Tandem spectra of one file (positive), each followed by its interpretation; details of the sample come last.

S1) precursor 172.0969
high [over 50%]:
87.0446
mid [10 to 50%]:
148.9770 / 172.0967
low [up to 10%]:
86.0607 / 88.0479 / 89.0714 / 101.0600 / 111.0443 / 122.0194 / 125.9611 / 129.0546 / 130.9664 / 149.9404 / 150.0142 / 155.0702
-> Tentative composition C8H14NO3+. This scan alone may not settle the call. Estimated probability 0.87. Retention time: 153 s.
Peaks:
86.0607 = C4H8NO+
87.0446 = C4H7O2+
111.0443 = C6H7O2+
129.0546 = C6H9O3+
155.0702 = C8H11O3+
172.0967 = C8H14NO3+ precursor

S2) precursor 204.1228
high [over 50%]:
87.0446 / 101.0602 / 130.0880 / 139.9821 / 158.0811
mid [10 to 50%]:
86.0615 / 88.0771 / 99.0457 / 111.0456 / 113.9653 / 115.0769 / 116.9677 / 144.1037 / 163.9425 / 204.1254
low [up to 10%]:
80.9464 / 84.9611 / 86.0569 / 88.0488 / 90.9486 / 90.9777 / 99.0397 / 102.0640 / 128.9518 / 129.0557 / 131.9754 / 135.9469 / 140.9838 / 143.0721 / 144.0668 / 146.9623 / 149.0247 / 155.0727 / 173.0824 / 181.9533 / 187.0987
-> Ion formula C9H18NO4+; adduct and structure open. Likely class: Carboxylic acids and derivatives. This scan alone may not settle the call. Estimated probability 0.97. Retention time: 154 s.
Peaks:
87.0446 = C4H7O2+
101.0602 = C5H9O2+
111.0456 = C6H7O2+
115.0769 = C6H11O2+
129.0557 = C6H9O3+
158.0811 = C7H12NO3+
204.1254 = C9H18NO4+ precursor

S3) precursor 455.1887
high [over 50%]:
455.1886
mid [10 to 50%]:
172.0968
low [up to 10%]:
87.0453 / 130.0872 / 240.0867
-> Ion formula C20H32NaO10+; adduct and structure open. This ion alone may not settle the call. Retention time: 155 s.

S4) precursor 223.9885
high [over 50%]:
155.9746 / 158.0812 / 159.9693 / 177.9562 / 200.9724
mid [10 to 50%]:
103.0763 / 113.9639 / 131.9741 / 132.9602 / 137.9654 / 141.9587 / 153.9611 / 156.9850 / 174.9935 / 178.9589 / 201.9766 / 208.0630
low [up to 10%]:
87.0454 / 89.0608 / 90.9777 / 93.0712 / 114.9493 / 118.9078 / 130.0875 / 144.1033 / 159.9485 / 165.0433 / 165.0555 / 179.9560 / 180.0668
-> Reads as inorganic or metal-containing ion. Estimated probability 0.80. Retention time: 154 s.

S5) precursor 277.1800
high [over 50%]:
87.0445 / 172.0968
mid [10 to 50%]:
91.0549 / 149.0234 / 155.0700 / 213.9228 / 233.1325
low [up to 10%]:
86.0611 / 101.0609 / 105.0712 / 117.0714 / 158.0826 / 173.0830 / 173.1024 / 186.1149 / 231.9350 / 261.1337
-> Tentative composition C17H25O3+. This spectrum alone may not be enough to confirm it. Much of the strong signal is not assigned to this ion. Retention time: 153 s.

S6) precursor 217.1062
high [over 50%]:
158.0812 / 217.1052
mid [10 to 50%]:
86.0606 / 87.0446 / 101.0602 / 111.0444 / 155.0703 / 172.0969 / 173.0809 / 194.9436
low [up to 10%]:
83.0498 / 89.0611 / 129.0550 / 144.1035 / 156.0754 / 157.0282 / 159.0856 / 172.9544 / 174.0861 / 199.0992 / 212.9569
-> Low-mass fragments fit 101.0602 C5H9O2+, 87.0446 C4H7O2+, 86.0606 C4H8NO+, 83.0498 C5H7O+. No confident formula. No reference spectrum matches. Retention time: 152 s.

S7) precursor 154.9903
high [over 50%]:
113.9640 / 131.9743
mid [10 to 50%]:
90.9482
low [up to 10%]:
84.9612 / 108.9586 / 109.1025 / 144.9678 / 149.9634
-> Reads as inorganic or metal-containing ion. Estimated probability 0.80. Retention time: 155 s.

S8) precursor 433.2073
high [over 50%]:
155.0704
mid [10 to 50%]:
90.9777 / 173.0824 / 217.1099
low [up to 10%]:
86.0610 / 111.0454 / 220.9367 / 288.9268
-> [2M+H]+ of C10H16O5; best candidate, uncertain: Lactone G (AA-DEG), O=C1CCCCC(=O)OCCOCCO1. This ion alone may not settle the call. Estimated probability 0.56. Retention time: 157 s.
Peaks:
111.0454 = C6H7O2+
155.0704 = C8H11O3+
173.0824 = C8H13O4+

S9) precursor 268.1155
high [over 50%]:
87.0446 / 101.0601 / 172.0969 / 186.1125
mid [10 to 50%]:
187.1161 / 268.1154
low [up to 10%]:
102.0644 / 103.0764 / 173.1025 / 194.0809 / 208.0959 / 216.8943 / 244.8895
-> Ion C11H19NNaO5+, likely [M+Na]+ of C11H19NO5; structure open. This ion alone may not settle the call. Estimated probability 0.85. Retention time: 155 s.
Peaks:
87.0446 = C4H7O2+
101.0601 = C5H9O2+
103.0764 = C5H11O2+
172.0969 = C8H14NO3+
186.1125 = C9H16NO3+
208.0959 = C9H15NNaO3+
268.1154 = C11H19NNaO5+ precursor

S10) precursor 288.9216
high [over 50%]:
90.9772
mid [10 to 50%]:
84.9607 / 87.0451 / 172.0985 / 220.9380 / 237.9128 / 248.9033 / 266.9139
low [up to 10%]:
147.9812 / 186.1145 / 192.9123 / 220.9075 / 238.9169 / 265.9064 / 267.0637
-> Reads as inorganic or metal-containing ion. Estimated probability 0.80. Retention time: 153 s.

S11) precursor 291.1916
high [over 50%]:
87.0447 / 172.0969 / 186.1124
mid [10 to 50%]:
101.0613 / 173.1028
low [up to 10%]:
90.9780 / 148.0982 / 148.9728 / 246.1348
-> Low-mass fragments fit 148.0982 C6H14NO3+, 87.0447 C4H7O2+. No confident formula. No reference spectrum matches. Retention time: 157 s.

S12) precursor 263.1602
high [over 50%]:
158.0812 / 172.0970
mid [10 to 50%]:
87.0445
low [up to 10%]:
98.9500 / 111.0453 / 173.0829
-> Tentative composition C11H23N2O5+. Estimated probability 0.80. Retention time: 155 s.
Structure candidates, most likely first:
NCCOCCOCCNC(=O)CCCC(=O)O as [M+H]+ 6%
2-(butanoylamino)-5-ethoxy-5-oxopentanoic acid, CCCC(=O)NC(CCC(=O)OCC)C(=O)O as [M+NH4]+ 6%
none of these 88%
Peaks:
87.0445 = C4H7O2+
111.0453 = C6H7O2+
158.0812 = C7H12NO3+
172.0970 = C8H14NO3+

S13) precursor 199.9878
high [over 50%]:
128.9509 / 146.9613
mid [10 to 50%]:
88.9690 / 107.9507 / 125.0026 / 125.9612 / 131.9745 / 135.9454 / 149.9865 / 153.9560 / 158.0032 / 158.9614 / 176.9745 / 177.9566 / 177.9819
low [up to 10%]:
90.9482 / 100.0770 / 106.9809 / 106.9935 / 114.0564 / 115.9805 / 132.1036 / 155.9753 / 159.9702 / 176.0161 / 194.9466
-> Reads as inorganic or metal-containing ion. Estimated probability 0.80. Retention time: 152 s.

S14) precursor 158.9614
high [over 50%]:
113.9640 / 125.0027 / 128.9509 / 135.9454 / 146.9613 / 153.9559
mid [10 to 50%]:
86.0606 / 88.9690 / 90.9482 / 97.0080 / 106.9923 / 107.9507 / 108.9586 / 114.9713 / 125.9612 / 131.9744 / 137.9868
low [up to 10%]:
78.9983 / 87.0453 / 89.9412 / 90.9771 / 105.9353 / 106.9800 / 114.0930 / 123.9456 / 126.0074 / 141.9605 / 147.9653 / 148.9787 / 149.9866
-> Reads as inorganic or metal-containing ion. Estimated probability 0.80. Retention time: 152 s.

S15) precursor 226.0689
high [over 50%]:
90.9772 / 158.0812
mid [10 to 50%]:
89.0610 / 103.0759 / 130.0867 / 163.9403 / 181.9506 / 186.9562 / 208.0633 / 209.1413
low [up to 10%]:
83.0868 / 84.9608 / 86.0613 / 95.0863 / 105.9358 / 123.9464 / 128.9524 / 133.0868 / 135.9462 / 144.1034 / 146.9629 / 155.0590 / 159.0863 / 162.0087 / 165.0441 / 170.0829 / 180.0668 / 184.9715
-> Tentative composition C10H12NO5+. Much of the strong signal is not assigned to this ion. Retention time: 156 s.

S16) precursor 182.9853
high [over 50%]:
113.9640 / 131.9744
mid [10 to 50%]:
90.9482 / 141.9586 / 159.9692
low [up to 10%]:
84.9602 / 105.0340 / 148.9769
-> Reads as inorganic or metal-containing ion. Estimated probability 0.80. Retention time: 157 s.

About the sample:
Mass spectrometer: Q-Exactive
Run details: method: Q-Exactive LC-MS/MS; run type: blank
Dataset: 3D-Maize I
Keywords: Maize, Metabolomics, LC-MS/MS
